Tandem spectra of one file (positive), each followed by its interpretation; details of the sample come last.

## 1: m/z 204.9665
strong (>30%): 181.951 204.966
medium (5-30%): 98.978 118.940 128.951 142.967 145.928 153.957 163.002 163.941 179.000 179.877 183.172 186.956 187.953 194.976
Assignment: Likely inorganic or metal-containing ion. tR 13.0 min.

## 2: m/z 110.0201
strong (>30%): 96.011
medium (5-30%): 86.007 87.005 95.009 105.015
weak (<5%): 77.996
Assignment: Probably not a sample metabolite as such: magnesium adduct ion, MgC2H4N3O+. This scan alone may not settle the call. tR 13.0 min.

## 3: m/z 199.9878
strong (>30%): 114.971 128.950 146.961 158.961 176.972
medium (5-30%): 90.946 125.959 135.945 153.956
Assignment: Likely inorganic or metal-containing ion. tR 13.0 min.

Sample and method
Organism: Homo sapiens
Instrument: maXis
This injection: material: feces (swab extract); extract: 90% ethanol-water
Dataset: AMG Veg 500 09222016
Keywords: fecal, American Gut, plant eaters
Repository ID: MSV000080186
